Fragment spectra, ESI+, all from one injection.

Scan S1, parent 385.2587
strong (>30%): 93.0692 [C7H9+] 121.0998 [C9H13+] 205.1941 [C15H25+]
medium (5-30%): 79.0547 [C6H7+] 81.0684 83.0843 [C6H11+] 85.1014 [C6H13+] 95.0848 [C7H11+] 107.0844 [C8H11+] 123.1188 135.1173 136.1184 149.1302 151.1504 163.1481 [C12H19+] 167.1451 206.2001 223.2058 245.2249 [C18H29+] 263.2368 [C18H31O+] 323.2165 351.3192
weak (<5%): 84.0793 94.0742 97.0989 133.1004 145.1041 150.1378 165.1333 174.0745 188.1530 233.2250 [C17H29+] 266.2212 323.2624 344.1854 383.2820
ID: C21H37O6+; most likely C21H36O6 as [M+H]+. No structure assigned. (p = 0.83). Elutes at 5.4 min.

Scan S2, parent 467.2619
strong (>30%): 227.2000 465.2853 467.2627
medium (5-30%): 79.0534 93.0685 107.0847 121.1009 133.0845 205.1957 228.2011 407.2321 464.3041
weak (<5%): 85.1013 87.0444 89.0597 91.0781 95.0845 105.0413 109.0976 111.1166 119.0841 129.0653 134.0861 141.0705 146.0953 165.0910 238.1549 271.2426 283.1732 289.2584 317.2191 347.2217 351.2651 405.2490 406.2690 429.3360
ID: Small ions: 165.0910 C10H13O2+, 146.0953 C10H12N+, 121.1009 C9H13+, 119.0841 C9H11+, 107.0847 C8H11+, 95.0845 C7H11+, 93.0685 C7H9+, 89.0597 C4H9O2+, 87.0444 C4H7O2+, 85.1013 C6H13+, 79.0534 C6H7+. Elutes at 5.5 min.

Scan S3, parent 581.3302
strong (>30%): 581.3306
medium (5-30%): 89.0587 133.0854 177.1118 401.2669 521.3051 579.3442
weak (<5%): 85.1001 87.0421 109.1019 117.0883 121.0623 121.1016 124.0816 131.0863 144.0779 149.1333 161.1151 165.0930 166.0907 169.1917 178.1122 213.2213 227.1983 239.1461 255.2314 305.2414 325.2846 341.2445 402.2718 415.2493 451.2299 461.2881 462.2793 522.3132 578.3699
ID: Neutral losses: C2H4O2 to 521.3051, C6H12O6 to 401.2669. Small ions: 133.0854 C6H13O3+, 89.0587 C4H9O2+, 85.1001 C6H13+. Elutes at 5.5 min.

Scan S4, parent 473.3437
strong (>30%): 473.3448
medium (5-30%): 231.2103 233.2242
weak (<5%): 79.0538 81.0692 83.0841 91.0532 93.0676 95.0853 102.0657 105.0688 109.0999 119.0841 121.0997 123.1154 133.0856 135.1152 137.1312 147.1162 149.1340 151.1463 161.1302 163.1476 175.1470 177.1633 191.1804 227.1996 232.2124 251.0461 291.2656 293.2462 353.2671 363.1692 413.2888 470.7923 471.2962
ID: Tentative formulas, best first: C33H45O2+ (86% of fragment height). Small ions: 163.1476 C12H19+, 147.1162 C11H15+, 137.1312 C10H17+, 133.0856 C6H13O3+, 123.1154 C9H15+, 121.0997 C9H13+, 119.0841 C9H11+, 109.0999 C8H13+, 105.0688 C8H9+, 95.0853 C7H11+, 91.0532 C7H7+, 83.0841 C6H11+, 81.0692 C6H9+, 79.0538 C6H7+. Elutes at 5.6 min.

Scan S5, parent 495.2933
strong (>30%): 495.2928 [C25H44NaO8+ precursor]
medium (5-30%): 435.2730 [C25H39O6+] 493.3123
weak (<5%): 85.1008 [C6H13+] 89.0590 [C4H9O2+] 93.0703 [C7H9+] 95.0846 [C7H11+] 105.0705 107.0866 109.0999 [C8H13+] 121.0656 123.1128 131.0846 [C10H11+] 133.0846 [C6H13O3+] 133.1044 149.1341 155.0109 163.1457 177.1177 179.1729 191.1073 199.1443 227.1939 233.2256 [C17H29+] 241.2180 255.2304 [C16H31O2+] 315.2326 317.2947 325.2729 [C20H37O3+] 373.2392 375.2528 [C23H35O4+] 376.2541 433.3000 436.2762 437.2834 [C23H42NaO6+] 492.2991
ID: Tentative composition C25H44NaO8+. This scan alone may not settle the call. (p = 0.79). Elutes at 5.6 min.

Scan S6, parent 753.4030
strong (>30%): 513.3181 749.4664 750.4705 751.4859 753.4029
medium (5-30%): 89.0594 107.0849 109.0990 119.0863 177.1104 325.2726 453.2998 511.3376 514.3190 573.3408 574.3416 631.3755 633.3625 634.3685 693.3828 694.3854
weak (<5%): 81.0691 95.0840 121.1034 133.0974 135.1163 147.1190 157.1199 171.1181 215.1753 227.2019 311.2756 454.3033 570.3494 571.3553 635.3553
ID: Small ions: 107.0849 C8H11+, 89.0594 C4H9O2+, 81.0691 C6H9+. Elutes at 5.6 min.

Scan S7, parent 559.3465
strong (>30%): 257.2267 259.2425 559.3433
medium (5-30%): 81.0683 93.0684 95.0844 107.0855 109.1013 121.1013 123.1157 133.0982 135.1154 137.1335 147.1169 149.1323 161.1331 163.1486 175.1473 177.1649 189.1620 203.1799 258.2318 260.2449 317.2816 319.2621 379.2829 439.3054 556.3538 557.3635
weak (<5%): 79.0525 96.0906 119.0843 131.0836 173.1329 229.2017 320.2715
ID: Tentative composition C27H52NaO10+. Another ion of the same compound would help confirm this. Elutes at 5.7 min.

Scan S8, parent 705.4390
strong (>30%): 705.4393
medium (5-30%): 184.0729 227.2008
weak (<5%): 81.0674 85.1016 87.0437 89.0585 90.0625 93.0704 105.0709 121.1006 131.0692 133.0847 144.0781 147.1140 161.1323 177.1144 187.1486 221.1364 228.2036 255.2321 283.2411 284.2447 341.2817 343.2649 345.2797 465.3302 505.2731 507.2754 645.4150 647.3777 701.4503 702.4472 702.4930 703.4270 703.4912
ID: Small ions: 161.1323 C12H17+, 121.1006 C9H13+, 89.0585 C4H9O2+, 87.0437 C4H7O2+, 85.1016 C6H13+. Elutes at 5.7 min.

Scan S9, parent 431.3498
strong (>30%): 151.0750 [C9H11O2+] 431.3509 [C28H47O3+ precursor]
medium (5-30%): 109.1008 [C8H13+] 123.0801 [C8H11O+] 177.0897 [C11H13O2+] 191.1046 [C12H15O2+] 221.1216 231.1379 [C15H19O2+] 325.2742 413.3401 [C28H45O2+]
weak (<5%): 81.0690 83.0853 [C6H11+] 89.0590 95.0825 97.0994 111.0793 111.1130 121.0636 123.1159 [C9H15+] 134.0267 152.0759 175.1107 193.1993 203.1070 205.1203 [C13H17O2+] 217.1291 293.2804 307.2639 326.2838 414.3390 429.3128 429.3556
ID: Tentative composition C28H47O3+. (p = 0.54). Elutes at 5.7 min.

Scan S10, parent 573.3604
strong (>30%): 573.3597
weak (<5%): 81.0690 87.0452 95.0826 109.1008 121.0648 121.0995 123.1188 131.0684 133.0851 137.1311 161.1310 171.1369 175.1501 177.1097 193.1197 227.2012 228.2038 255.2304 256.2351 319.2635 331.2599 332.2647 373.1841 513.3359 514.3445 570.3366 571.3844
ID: Neutral losses: C2H4O2 to 513.3359. Small ions: 161.1310 C12H17+, 137.1311 C10H17+, 121.0648 C8H9O+, 109.1008 C8H13+, 81.0690 C6H9+. Elutes at 5.8 min.

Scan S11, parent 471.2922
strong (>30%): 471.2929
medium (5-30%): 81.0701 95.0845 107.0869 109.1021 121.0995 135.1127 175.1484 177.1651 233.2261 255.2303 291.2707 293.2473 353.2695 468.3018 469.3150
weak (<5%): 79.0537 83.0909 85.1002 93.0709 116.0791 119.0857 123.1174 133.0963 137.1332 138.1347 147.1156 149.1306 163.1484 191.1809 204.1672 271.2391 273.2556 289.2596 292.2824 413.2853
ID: Small ions: 147.1156 C11H15+, 133.0963 C5H13N2O2+, 119.0857 C9H11+, 95.0845 C7H11+, 85.1002 C6H13+, 81.0701 C6H9+, 79.0537 C6H7+. Elutes at 5.8 min.

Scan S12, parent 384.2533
strong (>30%): 135.0433 [C8H7O2+] 384.2525 [C24H34NO3+ precursor]
medium (5-30%): 86.0950 [C5H12N+] 93.0690 [C7H9+] 95.0874 109.0999 [C8H13+] 117.0657 130.0819 131.0488 [C9H7O+] 135.1175 187.0762 265.2553 283.1701 284.1742 338.3416 382.2654
weak (<5%): 89.0590 105.0653 107.0839 120.0616 123.0427 [C7H7O2+] 123.1163 [C9H15+] 128.0616 133.1050 135.0188 150.1329 163.0744 [C10H11O2+] 176.0773 181.1117 205.1908 207.2104 [C15H27+] 247.2549 267.2278 311.1625 [C20H23O3+] 320.3366 382.3423
ID: Likely guineensine, CC(C)CNC(=O)C=CC=CCCCCCCC=Cc1ccc2c(c1)OCO2 or a close isomer (C24H33NO3, [M+H]+). (p = 0.89). Elutes at 5.8 min.
Ranked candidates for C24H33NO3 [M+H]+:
guineensine, CC(C)CNC(=O)C=CC=CCCCCCCC=Cc1ccc2c(c1)OCO2 21%
not listed 79%

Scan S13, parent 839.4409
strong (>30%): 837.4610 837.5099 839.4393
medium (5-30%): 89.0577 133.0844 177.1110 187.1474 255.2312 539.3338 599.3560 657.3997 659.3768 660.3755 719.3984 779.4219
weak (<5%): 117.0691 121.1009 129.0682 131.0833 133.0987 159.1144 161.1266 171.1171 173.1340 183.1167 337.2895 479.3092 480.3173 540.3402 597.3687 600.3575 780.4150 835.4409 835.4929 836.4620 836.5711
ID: Neutral losses: C6H12O6 to 659.3768. Small ions: 121.1009 C9H13+, 117.0691 C9H9+. Elutes at 5.8 min.

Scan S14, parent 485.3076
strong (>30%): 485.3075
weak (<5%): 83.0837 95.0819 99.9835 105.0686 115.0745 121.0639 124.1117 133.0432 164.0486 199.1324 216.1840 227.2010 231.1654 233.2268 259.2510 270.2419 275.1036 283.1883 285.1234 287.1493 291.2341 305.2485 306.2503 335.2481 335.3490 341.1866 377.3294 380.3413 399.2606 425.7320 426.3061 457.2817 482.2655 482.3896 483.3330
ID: Small ions: 124.1117 C8H14N+, 105.0686 C8H9+. Elutes at 6.1 min.

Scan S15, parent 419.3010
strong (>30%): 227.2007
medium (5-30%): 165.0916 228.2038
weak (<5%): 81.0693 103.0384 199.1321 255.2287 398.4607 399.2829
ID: Tentative composition C22H43O7+. Elutes at 6.1 min.

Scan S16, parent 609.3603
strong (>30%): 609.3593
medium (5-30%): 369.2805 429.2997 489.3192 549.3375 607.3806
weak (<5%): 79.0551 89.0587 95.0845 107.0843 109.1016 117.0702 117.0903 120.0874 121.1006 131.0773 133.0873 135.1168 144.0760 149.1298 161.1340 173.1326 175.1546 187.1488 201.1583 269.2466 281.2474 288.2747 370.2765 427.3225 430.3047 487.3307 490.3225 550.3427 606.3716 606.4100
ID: Neutral losses: C2H4O2 to 549.3375. Small ions: 135.1168 C10H15+, 121.1006 C9H13+, 107.0843 C8H11+, 95.0845 C7H11+, 89.0587 C4H9O2+. Elutes at 6.2 min.

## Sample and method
Species: Homo sapiens
Mass spectrometer: maXis
Study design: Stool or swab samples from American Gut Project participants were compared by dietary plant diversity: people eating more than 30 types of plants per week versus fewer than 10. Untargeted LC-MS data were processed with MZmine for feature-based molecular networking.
Treatment: diet with more than 30 types of plants
Method: maXis QTOF LC-MS
Title: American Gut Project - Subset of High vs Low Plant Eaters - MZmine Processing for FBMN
